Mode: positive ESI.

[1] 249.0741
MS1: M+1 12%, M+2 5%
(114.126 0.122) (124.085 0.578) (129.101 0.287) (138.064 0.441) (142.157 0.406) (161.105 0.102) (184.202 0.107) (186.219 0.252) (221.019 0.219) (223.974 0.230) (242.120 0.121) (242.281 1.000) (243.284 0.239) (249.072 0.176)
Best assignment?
By mass alone: 124.085 C6H10N3+. Observed at 3.9 min. CE 17.

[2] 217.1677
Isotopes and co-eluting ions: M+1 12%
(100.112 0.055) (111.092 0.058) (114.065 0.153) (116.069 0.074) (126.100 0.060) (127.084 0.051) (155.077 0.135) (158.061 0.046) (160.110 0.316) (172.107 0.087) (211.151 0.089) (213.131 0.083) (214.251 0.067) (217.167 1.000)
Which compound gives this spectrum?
By mass alone: 160.110 C11H14N+, 111.092 C6H11N2+, 100.112 C6H14N+. Observed at 3.9 min. CE 15.

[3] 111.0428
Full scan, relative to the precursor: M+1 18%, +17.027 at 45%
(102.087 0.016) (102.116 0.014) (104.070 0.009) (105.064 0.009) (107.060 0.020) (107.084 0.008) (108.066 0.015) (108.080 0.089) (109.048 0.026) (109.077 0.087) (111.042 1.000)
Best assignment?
Composition C6H7O2+; not identified further. May be an in-source fragment. Observed at 3.9 min. CE 6.

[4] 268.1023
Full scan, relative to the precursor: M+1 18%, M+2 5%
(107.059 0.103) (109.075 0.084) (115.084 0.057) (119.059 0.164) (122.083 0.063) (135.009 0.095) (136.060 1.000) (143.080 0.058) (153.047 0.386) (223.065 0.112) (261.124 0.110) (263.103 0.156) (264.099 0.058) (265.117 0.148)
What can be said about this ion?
Tentative composition C10H14N5O4+. Confidence 0.72. Observed at 3.9 min. CE 19.
Peak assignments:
  143.080 C6H11N2O2+
  119.059 C7H7N2+
  109.075 C6H9N2+
  107.059 C6H7N2+

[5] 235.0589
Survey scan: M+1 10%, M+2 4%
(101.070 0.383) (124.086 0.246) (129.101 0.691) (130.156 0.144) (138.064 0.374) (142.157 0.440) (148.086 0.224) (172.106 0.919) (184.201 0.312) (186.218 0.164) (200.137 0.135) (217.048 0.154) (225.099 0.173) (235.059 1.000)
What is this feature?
Mass differences fit H2O to 217.048. By mass alone: 138.064 C6H8N3O+, 101.070 C4H9N2O+. Observed at 4.0 min. CE 16.

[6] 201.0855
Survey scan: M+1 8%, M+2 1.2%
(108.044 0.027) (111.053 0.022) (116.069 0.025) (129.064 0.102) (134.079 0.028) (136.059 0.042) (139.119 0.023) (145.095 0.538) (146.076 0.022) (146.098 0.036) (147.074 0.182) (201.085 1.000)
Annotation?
Ranked ion formulas (unconfirmed): C8H13N2O4+, score 0.73. Top candidate: [M+H]+ of C8H12N2O4. Under C8H13N2O4+: assigned ions: 147.074 C5H11N2O3+, 145.095 C6H13N2O2+, 136.059 C4H10NO4+, 129.064 C5H9N2O2+, 116.069 C5H10NO2+, 108.044 C6H6NO+. Observed at 4.0 min. CE 14.

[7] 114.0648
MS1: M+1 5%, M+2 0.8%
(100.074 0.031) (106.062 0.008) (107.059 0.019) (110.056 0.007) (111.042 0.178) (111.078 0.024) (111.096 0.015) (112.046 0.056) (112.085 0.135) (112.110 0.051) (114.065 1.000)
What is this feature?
No annotation. Observed at 4.0 min. CE 7.

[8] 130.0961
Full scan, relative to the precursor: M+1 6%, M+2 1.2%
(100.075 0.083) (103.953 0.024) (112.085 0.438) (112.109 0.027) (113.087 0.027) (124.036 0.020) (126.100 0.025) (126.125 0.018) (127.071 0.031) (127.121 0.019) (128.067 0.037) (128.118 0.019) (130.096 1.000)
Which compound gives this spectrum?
Tentative composition C5H12N3O+. Confidence 0.51. Observed at 4.0 min. CE 8.
Peak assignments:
  130.096 C5H12N3O+ (precursor)
  112.085 C5H10N3+

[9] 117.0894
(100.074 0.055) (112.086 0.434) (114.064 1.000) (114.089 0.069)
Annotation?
Tentative composition C6H13O2+. May be an in-source fragment. Much of the strong signal is not assigned to this ion. Observed at 4.0 min. CE 6.9.

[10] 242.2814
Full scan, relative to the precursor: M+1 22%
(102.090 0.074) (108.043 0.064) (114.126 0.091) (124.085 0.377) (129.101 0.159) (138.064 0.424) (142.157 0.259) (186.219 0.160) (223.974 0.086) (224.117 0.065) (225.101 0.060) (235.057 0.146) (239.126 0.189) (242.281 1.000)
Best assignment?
Tentative composition C16H36N+. Observed at 4.0 min. CE 17.

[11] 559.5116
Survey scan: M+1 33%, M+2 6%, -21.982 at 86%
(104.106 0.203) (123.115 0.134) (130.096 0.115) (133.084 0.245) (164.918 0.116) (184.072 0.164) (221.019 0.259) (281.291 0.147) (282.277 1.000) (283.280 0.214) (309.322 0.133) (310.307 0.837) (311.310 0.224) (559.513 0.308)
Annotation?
C34H68N2NaO2+; most likely C34H68N2O2 as [M+Na]+. No structure assigned. This ion alone may not settle the call. Confidence 0.81. Observed at 4.0 min. CE 42.3.
Peak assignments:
  559.513 C34H68N2NaO2+ (precursor)
  310.307 C20H40NO+
  309.322 C20H41N2+
  282.277 C18H36NO+
  123.115 C9H15+
  104.106 C5H14NO+

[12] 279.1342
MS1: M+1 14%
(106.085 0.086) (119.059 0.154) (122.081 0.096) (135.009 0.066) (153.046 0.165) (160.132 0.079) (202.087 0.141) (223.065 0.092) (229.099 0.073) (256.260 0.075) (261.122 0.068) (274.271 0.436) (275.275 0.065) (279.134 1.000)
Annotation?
Mass differences fit H2O to 261.122. By mass alone: 119.059 C7H7N2+, 106.085 C4H12NO2+. Observed at 4.1 min. CE 20.

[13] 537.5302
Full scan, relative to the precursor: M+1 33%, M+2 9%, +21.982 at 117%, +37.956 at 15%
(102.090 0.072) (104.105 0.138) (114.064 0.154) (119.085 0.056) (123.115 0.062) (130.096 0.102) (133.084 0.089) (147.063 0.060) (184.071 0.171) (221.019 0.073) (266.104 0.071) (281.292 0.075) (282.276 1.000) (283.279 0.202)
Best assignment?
C34H69N2O2+; most likely C34H68N2O2 as [M+H]+. No structure assigned. This scan alone may not settle the call. Confidence 0.87. Observed at 4.1 min. CE 41.
Chance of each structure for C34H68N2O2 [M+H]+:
  N-[2-(hexadecanoylamino)ethyl]hexadecanamide, CCCCCCCCCCCCCCCC(=O)NCCNC(=O)CCCCCCCCCCCCCCC (0.25)
  other (0.75)
Peak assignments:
  282.276 C18H36NO+
  281.292 C18H37N2+
  123.115 C9H15+
  119.085 C9H11+
  104.105 C5H14NO+
  102.090 C5H12NO+

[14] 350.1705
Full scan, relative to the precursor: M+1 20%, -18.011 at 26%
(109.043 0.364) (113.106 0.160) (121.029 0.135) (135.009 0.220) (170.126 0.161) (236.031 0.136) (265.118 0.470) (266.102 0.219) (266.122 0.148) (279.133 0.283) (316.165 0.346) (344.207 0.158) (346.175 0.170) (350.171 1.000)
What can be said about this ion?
By mass alone: 113.106 C6H13N2+. Observed at 4.1 min. CE 26.

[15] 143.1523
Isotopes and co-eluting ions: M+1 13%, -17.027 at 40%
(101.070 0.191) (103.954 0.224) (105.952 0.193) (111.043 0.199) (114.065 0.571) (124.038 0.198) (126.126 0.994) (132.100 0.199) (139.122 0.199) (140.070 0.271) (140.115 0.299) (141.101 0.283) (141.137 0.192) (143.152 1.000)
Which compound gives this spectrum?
Mass differences fit NH3 to 126.126. By mass alone: 141.137 C8H17N2+, 126.126 C8H16N+. Observed at 4.1 min. CE 9.

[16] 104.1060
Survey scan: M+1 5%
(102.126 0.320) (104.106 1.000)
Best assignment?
Tentative composition C5H14NO+. May be an in-source fragment. Observed at 4.1 min. CE 6.

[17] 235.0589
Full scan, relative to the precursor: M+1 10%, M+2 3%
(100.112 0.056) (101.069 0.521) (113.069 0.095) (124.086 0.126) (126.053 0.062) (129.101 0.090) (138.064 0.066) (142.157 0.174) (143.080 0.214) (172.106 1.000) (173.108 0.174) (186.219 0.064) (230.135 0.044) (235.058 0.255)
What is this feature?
By mass alone: 143.080 C6H11N2O2+, 138.064 C6H8N3O+, 101.069 C4H9N2O+. Observed at 4.1 min. CE 16.

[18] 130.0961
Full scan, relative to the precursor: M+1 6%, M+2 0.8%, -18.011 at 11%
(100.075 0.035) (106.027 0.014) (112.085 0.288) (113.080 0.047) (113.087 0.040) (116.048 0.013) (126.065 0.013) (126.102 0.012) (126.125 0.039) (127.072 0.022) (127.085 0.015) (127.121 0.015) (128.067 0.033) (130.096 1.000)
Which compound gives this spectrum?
Tentative composition C5H12N3O+. Confidence 0.51. Observed at 4.1 min. CE 8.
Peak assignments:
  130.096 C5H12N3O+ (precursor)
  112.085 C5H10N3+

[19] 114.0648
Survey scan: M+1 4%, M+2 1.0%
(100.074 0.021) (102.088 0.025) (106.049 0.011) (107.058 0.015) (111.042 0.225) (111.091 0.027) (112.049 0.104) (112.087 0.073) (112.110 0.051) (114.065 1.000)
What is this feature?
By mass alone: 112.049 C4H6N3O+. Observed at 4.1 min. CE 7.

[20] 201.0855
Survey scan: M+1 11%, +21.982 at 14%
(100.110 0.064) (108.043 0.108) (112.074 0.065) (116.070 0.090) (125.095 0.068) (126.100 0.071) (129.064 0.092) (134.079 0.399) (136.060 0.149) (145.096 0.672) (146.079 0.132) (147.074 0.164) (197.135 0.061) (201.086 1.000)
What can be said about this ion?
Tentative composition C8H13N2O4+. Confidence 0.51. Observed at 4.1 min. CE 14.
Peak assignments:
  201.086 C8H13N2O4+ (precursor)
  146.079 C6H12NO3+
  145.096 C6H13N2O2+
  134.079 C5H12NO3+
  129.064 C5H9N2O2+
  116.070 C5H10NO2+
  112.074 C6H10NO+
  108.043 C6H6NO+

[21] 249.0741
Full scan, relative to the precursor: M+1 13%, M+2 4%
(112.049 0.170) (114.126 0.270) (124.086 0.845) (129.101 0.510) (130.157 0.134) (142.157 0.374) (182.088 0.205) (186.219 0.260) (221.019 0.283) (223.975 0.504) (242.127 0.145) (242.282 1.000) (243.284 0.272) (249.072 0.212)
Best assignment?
By mass alone: 124.086 C6H10N3+, 112.049 C4H6N3O+. Observed at 4.1 min. CE 17.

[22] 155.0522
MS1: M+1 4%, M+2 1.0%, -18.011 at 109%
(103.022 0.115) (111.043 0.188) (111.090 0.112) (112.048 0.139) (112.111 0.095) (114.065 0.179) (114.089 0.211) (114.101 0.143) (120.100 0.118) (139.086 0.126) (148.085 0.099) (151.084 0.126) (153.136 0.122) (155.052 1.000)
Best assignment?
No confident match or formula. Observed at 4.1 min. CE 10.

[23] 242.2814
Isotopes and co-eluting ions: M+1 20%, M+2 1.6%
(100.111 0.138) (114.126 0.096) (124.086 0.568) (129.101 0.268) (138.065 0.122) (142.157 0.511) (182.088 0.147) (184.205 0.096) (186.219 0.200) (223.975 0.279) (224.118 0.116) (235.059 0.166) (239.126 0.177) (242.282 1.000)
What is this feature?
Tentative composition C16H36N+. Observed at 4.1 min. CE 17.

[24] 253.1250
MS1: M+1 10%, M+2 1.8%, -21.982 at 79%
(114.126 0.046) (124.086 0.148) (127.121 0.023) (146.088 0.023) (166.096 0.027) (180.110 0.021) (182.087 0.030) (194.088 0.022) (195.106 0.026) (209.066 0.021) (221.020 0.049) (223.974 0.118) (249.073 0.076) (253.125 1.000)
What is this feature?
By mass alone: 124.086 C6H10N3+. Observed at 4.2 min. CE 18.

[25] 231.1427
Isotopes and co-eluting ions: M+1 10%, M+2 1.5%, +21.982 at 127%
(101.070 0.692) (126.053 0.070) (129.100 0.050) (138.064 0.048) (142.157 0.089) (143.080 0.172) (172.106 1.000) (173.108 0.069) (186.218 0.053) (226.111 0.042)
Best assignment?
Ranked ion formulas (unconfirmed): C9H19N4O3+, score 0.26. By mass alone: 172.106 C7H14N3O2+, 143.080 C6H11N2O2+, 101.070 C4H9N2O+. Observed at 4.2 min. CE 16.

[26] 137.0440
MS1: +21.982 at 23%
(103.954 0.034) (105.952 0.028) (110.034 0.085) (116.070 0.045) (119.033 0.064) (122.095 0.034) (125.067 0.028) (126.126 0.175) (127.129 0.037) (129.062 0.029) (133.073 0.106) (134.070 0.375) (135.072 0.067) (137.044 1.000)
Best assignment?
Tentative composition C5H5N4O+. The call may need more than this one scan. Observed at 4.2 min. CE 8.5.

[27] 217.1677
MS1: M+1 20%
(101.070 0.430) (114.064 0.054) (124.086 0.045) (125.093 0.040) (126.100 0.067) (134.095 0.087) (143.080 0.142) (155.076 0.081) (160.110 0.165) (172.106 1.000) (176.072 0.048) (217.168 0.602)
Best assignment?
By mass alone: 160.110 C11H14N+, 134.095 C9H12N+. Observed at 4.2 min. CE 15.

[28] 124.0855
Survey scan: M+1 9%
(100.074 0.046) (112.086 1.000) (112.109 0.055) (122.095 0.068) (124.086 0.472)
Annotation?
Ranked ion formulas (unconfirmed): C6H10N3+, score 0.13. Observed at 4.2 min. CE 7.

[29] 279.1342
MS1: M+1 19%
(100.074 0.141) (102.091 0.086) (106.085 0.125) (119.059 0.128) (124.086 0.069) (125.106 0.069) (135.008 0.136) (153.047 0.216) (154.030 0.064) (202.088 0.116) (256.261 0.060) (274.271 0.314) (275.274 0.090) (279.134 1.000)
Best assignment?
By mass alone: 125.106 C7H13N2+, 119.059 C7H7N2+, 106.085 C4H12NO2+. Observed at 4.2 min. CE 20.

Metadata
Organism: Homo sapiens
Acquired on: Agilent 6550 QTOF
Method: HILIC positive mode
Material: follicular fluid
Sample: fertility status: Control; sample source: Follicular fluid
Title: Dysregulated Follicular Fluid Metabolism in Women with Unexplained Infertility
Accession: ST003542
